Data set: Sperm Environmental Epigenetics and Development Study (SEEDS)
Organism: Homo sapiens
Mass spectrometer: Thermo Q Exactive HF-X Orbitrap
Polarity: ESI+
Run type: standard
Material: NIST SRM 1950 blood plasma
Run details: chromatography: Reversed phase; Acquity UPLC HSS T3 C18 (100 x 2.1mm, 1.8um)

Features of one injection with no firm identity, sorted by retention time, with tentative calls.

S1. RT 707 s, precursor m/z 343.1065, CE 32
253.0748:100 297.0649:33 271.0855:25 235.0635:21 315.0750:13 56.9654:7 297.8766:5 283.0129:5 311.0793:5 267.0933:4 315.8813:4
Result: Losses from the precursor: C2H4 to 315.0750, C2H6O to 297.0649.

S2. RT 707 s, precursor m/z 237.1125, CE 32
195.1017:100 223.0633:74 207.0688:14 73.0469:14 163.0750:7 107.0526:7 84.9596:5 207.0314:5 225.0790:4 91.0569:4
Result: The ion is C13H17O4+. This ion alone may not settle the call. The spectrum may be mixed.

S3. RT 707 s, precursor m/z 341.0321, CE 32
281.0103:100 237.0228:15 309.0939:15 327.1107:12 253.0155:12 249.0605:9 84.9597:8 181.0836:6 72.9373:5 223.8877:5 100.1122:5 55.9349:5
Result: Losses from the precursor: C2H4O2 to 281.0103. By mass alone: 100.1122 C6H14N+.

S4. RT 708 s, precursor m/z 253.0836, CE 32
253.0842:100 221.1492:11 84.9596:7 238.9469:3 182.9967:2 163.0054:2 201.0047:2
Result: The ion is C14H14NaO3+. This ion alone may not settle the call.

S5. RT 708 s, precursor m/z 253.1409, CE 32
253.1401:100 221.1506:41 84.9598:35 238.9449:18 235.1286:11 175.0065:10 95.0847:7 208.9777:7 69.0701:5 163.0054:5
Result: Tentative composition C12H22NaO4+. This ion alone may not settle the call. The spectrum may be mixed.

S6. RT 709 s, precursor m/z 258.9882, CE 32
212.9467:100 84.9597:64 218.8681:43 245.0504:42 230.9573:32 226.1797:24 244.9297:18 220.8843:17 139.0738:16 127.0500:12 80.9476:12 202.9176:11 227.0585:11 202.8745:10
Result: Likely inorganic or metal-containing ion. The spectrum may be mixed.

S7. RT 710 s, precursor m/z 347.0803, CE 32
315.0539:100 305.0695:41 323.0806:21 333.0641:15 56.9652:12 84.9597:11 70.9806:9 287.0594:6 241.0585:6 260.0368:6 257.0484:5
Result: Losses from the precursor: CH4O to 315.0539, C2H2O to 305.0695.

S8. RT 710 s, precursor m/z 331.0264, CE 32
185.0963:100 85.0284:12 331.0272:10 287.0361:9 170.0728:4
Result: By mass alone: 85.0284 C4H5O2+. Tentative formulas, best first: C16H14Cl2NaO2+, score 0.09; C15H14ClNaO3P+, score 0.08.

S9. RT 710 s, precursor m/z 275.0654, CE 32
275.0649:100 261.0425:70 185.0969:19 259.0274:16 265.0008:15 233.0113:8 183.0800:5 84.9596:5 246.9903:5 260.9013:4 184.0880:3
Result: Reads as calcium adduct ion (CaC13H17NOS+). The spectrum may be mixed.

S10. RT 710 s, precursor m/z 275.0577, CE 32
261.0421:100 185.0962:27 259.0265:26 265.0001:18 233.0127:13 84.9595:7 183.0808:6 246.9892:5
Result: Reads as calcium adduct ion (CaC11H13N3O3+). The spectrum may be mixed.

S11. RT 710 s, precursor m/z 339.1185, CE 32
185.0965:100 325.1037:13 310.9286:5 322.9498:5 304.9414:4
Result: Tentative formulas, best first: C15H19N2O7+, score 0.68. The first would be C15H18N2O7 as [M+H]+. Under C15H19N2O7+: assigned ions: 325.1037 C14H17N2O7+, 185.0965 C13H13O+.

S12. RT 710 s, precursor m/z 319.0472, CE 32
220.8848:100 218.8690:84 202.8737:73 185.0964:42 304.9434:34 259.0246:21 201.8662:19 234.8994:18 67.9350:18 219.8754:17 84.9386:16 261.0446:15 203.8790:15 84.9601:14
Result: Likely inorganic or metal-containing ion. The spectrum may be mixed.

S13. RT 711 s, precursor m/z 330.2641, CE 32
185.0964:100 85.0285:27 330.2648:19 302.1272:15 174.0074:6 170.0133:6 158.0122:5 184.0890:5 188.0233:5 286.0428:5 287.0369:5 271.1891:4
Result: The ion is C18H36NO4+. This scan alone may not settle the call. Some main peaks are unassigned, so the spectrum may be mixed. The spectrum may be mixed.

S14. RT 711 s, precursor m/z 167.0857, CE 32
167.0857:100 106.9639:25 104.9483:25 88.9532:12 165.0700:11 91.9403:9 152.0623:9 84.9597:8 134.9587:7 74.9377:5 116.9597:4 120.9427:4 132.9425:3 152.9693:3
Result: Likely inorganic or metal-containing ion. The spectrum may be mixed.

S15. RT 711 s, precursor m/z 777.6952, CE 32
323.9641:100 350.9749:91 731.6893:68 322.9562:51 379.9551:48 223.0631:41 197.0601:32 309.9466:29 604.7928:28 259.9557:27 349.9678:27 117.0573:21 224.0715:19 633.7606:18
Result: The ion is C47H94NaO6+. Some main peaks are unassigned, so the spectrum may be mixed.
